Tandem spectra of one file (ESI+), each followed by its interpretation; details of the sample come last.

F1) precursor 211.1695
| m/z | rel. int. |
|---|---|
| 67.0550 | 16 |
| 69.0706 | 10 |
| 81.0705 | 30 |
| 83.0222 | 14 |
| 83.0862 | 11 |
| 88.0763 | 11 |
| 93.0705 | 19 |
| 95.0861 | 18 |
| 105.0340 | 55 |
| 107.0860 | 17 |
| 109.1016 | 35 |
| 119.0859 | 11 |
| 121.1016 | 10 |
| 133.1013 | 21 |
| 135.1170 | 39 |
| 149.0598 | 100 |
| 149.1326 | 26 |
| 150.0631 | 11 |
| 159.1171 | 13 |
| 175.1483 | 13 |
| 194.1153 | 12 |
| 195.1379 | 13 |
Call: C13H23O2+; most likely C13H22O2 as [M+H]+. No structure assigned. (p = 0.95). RT 3.4 min.
Annotated peaks: m/z 195.1379 C12H19O2+ (loss of CH4); m/z 175.1483 C13H19+ (loss of 2 H2O); m/z 159.1171 C12H15+ (loss of CH8O2); m/z 149.1326 C11H17+ (loss of C2H6O2); m/z 135.1170 C10H15+ (loss of C3H8O2); m/z 133.1013 C10H13+ (loss of C3H10O2); m/z 121.1016 C9H13+ (loss of C4H10O2); m/z 109.1016 C8H13+; m/z 107.0860 C8H11+; m/z 95.0861 C7H11+; m/z 93.0705 C7H9+; m/z 83.0862 C6H11+; m/z 81.0705 C6H9+; m/z 69.0706 C5H9+; m/z 67.0550 C5H7+

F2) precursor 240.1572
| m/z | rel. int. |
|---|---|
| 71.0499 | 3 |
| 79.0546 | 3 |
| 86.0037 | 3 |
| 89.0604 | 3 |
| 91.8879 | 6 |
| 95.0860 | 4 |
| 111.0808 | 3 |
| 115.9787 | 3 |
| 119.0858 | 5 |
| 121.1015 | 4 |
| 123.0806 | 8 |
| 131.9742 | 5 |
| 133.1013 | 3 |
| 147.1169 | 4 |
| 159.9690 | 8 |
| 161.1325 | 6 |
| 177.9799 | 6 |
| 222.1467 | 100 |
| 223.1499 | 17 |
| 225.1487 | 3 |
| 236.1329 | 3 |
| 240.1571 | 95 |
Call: Precursor loses H2O to 222.1467. Candidate ion formulas, none certain: C11H23NNaO3+ (51% of fragment height). RT 3.4 min.

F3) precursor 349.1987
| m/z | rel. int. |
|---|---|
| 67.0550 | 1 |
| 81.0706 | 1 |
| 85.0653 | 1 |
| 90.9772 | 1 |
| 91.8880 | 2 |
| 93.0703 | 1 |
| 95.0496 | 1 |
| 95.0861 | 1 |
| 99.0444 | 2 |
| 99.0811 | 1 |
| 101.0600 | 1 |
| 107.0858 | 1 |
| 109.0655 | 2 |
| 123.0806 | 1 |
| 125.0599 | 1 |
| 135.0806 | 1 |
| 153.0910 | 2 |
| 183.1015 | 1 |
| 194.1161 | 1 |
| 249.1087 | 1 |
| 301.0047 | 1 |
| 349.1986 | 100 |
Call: Ion formula probably C18H30NaO5+. A better scan would help confirm this. (p = 0.79). RT 3.4 min.
Annotated peaks: m/z 349.1986 C18H30NaO5+ (precursor); m/z 183.1015 C10H15O3+; m/z 153.0910 C9H13O2+; m/z 135.0806 C9H11O+; m/z 125.0599 C7H9O2+; m/z 123.0806 C8H11O+; m/z 109.0655 C7H9O+; m/z 107.0858 C8H11+; m/z 101.0600 C5H9O2+; m/z 99.0811 C6H11O+; m/z 99.0444 C5H7O2+; m/z 95.0861 C7H11+; m/z 95.0496 C6H7O+; m/z 93.0703 C7H9+; m/z 85.0653 C5H9O+; m/z 81.0706 C6H9+; m/z 67.0550 C5H7+

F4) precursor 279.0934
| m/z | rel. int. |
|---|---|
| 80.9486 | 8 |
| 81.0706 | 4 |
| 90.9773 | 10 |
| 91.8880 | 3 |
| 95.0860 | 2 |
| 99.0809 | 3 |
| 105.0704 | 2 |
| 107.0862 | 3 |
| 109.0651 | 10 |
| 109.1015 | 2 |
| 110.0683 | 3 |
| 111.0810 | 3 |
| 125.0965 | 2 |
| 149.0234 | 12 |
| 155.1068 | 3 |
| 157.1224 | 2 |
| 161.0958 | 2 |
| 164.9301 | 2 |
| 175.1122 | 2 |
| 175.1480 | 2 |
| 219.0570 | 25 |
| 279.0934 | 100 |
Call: Composition C18H16OP+; not identified further. A better scan would help confirm this. RT 3.4 min.

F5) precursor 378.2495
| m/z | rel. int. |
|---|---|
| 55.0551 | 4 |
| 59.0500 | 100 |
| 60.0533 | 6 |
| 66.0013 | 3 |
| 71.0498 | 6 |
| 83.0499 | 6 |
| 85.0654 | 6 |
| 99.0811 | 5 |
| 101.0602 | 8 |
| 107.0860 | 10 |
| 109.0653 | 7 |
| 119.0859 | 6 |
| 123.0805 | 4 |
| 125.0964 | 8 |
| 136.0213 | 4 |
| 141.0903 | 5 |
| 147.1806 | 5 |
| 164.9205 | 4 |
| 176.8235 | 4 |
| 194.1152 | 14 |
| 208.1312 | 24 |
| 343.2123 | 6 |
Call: C18H36NO7+; most likely C18H32O7 as [M+NH4]+. No structure assigned. (p = 0.78). RT 3.4 min.
Annotated peaks: m/z 343.2123 C18H31O6+ (loss of H2O + NH3); m/z 141.0903 C8H13O2+; m/z 125.0964 C8H13O+; m/z 123.0805 C8H11O+; m/z 119.0859 C9H11+; m/z 109.0653 C7H9O+; m/z 107.0860 C8H11+; m/z 101.0602 C5H9O2+; m/z 99.0811 C6H11O+; m/z 85.0654 C5H9O+; m/z 83.0499 C5H7O+; m/z 71.0498 C4H7O+; m/z 59.0500 C3H7O+; m/z 55.0551 C4H7+

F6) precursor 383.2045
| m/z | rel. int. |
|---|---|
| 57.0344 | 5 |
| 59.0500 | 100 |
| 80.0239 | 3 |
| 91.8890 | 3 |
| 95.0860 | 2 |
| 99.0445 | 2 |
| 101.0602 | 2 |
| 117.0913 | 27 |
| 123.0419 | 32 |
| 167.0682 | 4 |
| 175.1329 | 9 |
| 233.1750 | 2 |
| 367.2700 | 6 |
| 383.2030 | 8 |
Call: C18H32NaO7+; most likely C18H32O7 as [M+Na]+. No structure assigned. Another ion of the same compound would help confirm this. (p = 0.70). RT 3.4 min.
Annotated peaks: m/z 383.2030 C18H32NaO7+ (precursor); m/z 175.1329 C9H19O3+; m/z 123.0419 C5H8NaO2+; m/z 117.0913 C6H13O2+; m/z 59.0500 C3H7O+; m/z 57.0344 C3H5O+

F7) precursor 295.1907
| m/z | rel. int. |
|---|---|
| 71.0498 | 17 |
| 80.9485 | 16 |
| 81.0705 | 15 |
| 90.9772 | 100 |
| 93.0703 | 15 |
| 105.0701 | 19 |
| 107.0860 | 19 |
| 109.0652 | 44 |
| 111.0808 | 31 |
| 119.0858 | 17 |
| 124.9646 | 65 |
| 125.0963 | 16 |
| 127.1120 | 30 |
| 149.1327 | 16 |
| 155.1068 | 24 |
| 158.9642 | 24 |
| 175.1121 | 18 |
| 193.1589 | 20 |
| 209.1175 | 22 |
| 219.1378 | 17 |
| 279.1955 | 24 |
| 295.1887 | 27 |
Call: C17H27O4+; most likely C17H26O4 as [M+H]+. No structure assigned. (p = 0.77). RT 3.5 min.
Annotated peaks: m/z 295.1887 C17H27O4+ (precursor); m/z 219.1378 C14H19O2+ (loss of C3H8O2); m/z 209.1175 C12H17O3+ (loss of C5H10O); m/z 193.1589 C13H21O+; m/z 175.1121 C12H15O+; m/z 155.1068 C9H15O2+; m/z 149.1327 C11H17+; m/z 127.1120 C8H15O+; m/z 125.0963 C8H13O+; m/z 119.0858 C9H11+; m/z 111.0808 C7H11O+; m/z 109.0652 C7H9O+; m/z 107.0860 C8H11+; m/z 105.0701 C8H9+; m/z 93.0703 C7H9+; m/z 81.0705 C6H9+; m/z 71.0498 C4H7O+

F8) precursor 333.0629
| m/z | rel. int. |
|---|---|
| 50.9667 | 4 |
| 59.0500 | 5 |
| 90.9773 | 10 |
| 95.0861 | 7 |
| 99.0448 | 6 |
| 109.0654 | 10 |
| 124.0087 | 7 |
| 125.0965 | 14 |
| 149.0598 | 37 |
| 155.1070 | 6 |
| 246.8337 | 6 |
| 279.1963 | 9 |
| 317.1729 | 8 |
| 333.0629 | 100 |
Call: Likely Sulfadimethoxine, COc1cc(NS(=O)(=O)c2ccc(N)cc2)nc(OC)n1 (C12H14N4O4S, [M+Na]+). Another ion of the same compound would help confirm this. (p = 0.74). RT 3.4 min.
Annotated peaks: m/z 333.0629 C12H14N4NaO4S+ (precursor); m/z 149.0598 C9H9O2+; m/z 125.0965 C8H13O+; m/z 124.0087 C5H4N2S+•; m/z 109.0654 C7H9O+; m/z 99.0448 C5H7O2+; m/z 95.0861 C7H11+; m/z 59.0500 C3H7O+

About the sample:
Organism listed for the study: Homo sapiens
MS platform: Q Exactive
Study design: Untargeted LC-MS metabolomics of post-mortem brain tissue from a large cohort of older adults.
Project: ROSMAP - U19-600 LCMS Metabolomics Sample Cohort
Keywords: brain
Repository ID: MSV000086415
